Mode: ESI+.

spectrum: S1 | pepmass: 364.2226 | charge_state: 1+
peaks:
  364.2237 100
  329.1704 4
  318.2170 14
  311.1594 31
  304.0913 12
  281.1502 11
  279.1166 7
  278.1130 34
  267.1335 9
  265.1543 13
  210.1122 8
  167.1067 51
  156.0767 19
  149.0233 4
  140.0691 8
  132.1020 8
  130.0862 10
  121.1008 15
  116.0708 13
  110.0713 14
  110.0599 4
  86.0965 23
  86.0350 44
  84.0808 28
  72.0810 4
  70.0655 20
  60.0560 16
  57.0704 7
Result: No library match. Tentative formulas, best first: C19H30N3O4+, score 0.77. If right, neutral C19H29N3O4, [M+H]+. Under C19H30N3O4+: assigned ions: 318.2170 C18H28N3O2+, 281.1502 C14H21N2O4+, 278.1130 C13H16N3O4+, 267.1335 C13H19N2O4+, 265.1543 C14H21N2O3+, 210.1122 C11H16NO3+, 167.1067 C10H15O2+, 156.0767 C6H10N3O2+, 149.0233 C8H5O3+, 132.1020 C6H14NO2+, 121.1008 C9H13+, 116.0708 C5H10NO2+, 110.0713 C5H8N3+, 110.0599 C6H8NO+, 86.0965 C5H12N+, 84.0808 C5H10N+, 72.0810 C4H10N+, 70.0655 C4H8N+, 57.0704 C4H9+. Precursor loses CH2O2 to 318.2170. Retention time: 49 s.

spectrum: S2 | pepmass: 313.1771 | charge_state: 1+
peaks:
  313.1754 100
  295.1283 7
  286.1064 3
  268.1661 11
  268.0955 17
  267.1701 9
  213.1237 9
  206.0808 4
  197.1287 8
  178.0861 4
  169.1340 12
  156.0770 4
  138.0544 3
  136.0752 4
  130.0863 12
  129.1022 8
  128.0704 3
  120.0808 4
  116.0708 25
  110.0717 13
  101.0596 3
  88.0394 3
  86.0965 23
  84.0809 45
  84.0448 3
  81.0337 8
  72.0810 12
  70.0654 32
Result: Ion formula probably C15H25N2O5+. Retention time: 52 s.
Assigned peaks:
  313.1754 precursor
  267.1701 C14H23N2O3+ loss of CH2O2
  213.1237 C10H17N2O3+
  197.1287 C10H17N2O2+
  178.0861 C10H12NO2+
  169.1340 C9H17N2O+
  138.0544 C7H8NO2+
  136.0752 C8H10NO+
  129.1022 C6H13N2O+
  128.0704 C6H10NO2+
  120.0808 C8H10N+
  116.0708 C5H10NO2+
  101.0596 C5H9O2+
  88.0394 C3H6NO2+
  86.0965 C5H12N+
  84.0809 C5H10N+
  84.0448 C4H6NO+
  81.0337 C5H5O+
  72.0810 C4H10N+
  70.0654 C4H8N+

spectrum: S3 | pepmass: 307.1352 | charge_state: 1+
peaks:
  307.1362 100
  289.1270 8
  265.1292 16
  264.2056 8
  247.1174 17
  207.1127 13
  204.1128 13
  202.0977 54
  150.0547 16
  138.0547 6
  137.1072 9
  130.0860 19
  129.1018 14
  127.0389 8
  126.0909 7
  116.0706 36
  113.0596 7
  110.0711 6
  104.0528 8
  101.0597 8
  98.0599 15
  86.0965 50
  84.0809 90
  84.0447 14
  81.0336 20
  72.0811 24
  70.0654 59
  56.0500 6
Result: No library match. No confident formula. By mass alone: 86.0965 C5H12N+, 84.0809 C5H10N+, 84.0447 C4H6NO+, 72.0811 C4H10N+, 70.0654 C4H8N+, 56.0500 C3H6N+. Commonly read as 86.0965 (leucine or isoleucine immonium), 84.0809 (lysine or pipecolate immonium), 84.0447 (glutamate or glutamine fragment), though other structures fit. Retention time: 53 s.

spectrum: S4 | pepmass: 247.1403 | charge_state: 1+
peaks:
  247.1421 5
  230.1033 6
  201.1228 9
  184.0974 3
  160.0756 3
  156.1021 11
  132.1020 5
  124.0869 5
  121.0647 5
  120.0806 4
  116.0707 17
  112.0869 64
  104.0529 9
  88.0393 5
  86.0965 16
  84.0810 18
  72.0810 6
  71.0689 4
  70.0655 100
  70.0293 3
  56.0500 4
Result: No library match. Tentative formulas, best first: C9H19N4O4+, score 0.12. By mass alone: 156.1021 C8H14NO2+, 116.0707 C5H10NO2+, 86.0965 C5H12N+, 84.0810 C5H10N+, 72.0810 C4H10N+, 70.0655 C4H8N+. Commonly read as 86.0965 (leucine or isoleucine immonium), 84.0810 (lysine or pipecolate immonium), 70.0655 (proline immonium), though other structures fit. Retention time: 54 s.

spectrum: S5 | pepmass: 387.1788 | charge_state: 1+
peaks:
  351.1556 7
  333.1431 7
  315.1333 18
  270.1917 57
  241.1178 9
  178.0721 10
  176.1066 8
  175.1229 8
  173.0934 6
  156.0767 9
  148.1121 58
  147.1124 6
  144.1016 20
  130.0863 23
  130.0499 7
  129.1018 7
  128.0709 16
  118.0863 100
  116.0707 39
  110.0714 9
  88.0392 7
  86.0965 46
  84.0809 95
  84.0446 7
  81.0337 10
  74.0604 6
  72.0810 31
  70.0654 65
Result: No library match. No confident formula. By mass alone: 148.1121 C10H14N+, 147.1124 C6H15N2O2+, 130.0499 C5H8NO3+, 128.0709 C6H10NO2+, 118.0863 C5H12NO2+, 116.0707 C5H10NO2+, 88.0392 C3H6NO2+, 86.0965 C5H12N+, 84.0809 C5H10N+, 84.0446 C4H6NO+, 81.0337 C5H5O+, 74.0604 C3H8NO+, 72.0810 C4H10N+, 70.0654 C4H8N+. Commonly read as 86.0965 (leucine or isoleucine immonium), 84.0809 (lysine or pipecolate immonium), 70.0654 (proline immonium), though other structures fit. Retention time: 54 s.

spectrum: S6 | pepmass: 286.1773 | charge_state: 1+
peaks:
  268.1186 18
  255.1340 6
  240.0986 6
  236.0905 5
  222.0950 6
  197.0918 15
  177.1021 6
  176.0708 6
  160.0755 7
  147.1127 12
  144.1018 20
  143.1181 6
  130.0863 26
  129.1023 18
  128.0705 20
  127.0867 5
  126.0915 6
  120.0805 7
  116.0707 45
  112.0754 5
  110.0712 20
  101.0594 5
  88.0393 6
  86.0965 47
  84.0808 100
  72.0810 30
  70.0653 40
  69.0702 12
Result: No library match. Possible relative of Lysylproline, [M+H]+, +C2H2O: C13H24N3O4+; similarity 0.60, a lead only. No confident formula. By mass alone: 147.1127 C6H15N2O2+, 143.1181 C7H15N2O+, 126.0915 C7H12NO+, 120.0805 C8H10N+, 116.0707 C5H10NO2+, 88.0393 C3H6NO2+, 86.0965 C5H12N+, 84.0808 C5H10N+, 72.0810 C4H10N+, 70.0653 C4H8N+, 69.0702 C5H9+. Commonly read as 86.0965 (leucine or isoleucine immonium), 84.0808 (lysine or pipecolate immonium), 70.0653 (proline immonium), though other structures fit. Retention time: 54 s.

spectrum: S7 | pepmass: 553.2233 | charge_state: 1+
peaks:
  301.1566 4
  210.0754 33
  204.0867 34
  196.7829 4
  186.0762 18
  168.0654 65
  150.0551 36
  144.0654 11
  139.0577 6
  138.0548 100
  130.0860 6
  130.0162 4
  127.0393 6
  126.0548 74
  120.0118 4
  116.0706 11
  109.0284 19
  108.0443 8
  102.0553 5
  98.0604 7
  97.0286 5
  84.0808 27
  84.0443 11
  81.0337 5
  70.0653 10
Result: Likely formula C22H36N2O14 ([M+H]+, ion C22H37N2O14+). Class: Organooxygen compounds. Retention time: 55 s.
Chance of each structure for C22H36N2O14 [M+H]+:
  COC(=O)C(C)OC1C(NC(C)=O)C(O)OC(COC(C)=O)C1OC1OC(CO)C(O)C(O)C1NC(C)=O (in silico) (15%)
  something else (85%)
Assigned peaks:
  210.0754 C10H12NO4+
  204.0867 C8H14NO5+
  186.0762 C8H12NO4+
  168.0654 C8H10NO3+
  150.0551 C8H8NO2+
  144.0654 C6H10NO3+
  138.0548 C7H8NO2+
  127.0393 C6H7O3+
  126.0548 C6H8NO2+
  116.0706 C5H10NO2+
  109.0284 C6H5O2+
  108.0443 C6H6NO+
  102.0553 C4H8NO2+
  98.0604 C5H8NO+
  97.0286 C5H5O2+
  84.0808 C5H10N+
  84.0443 C4H6NO+
  81.0337 C5H5O+
  70.0653 C4H8N+

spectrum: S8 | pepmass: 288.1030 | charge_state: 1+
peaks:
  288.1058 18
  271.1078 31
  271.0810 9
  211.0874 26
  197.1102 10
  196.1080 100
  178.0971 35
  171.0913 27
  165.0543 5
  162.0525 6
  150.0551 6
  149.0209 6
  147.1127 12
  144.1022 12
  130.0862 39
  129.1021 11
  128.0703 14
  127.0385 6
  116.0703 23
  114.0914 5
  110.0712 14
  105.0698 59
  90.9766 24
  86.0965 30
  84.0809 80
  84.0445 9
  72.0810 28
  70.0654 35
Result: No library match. No confident formula. By mass alone: 147.1127 C6H15N2O2+, 144.1022 C7H14NO2+, 105.0698 C8H9+, 86.0965 C5H12N+, 84.0809 C5H10N+, 84.0445 C4H6NO+, 72.0810 C4H10N+, 70.0654 C4H8N+. Commonly read as 86.0965 (leucine or isoleucine immonium), 84.0809 (lysine or pipecolate immonium), 70.0654 (proline immonium), though other structures fit. Retention time: 56 s.

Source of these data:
Species: Mus musculus
Acquired on: Q Exactive
Study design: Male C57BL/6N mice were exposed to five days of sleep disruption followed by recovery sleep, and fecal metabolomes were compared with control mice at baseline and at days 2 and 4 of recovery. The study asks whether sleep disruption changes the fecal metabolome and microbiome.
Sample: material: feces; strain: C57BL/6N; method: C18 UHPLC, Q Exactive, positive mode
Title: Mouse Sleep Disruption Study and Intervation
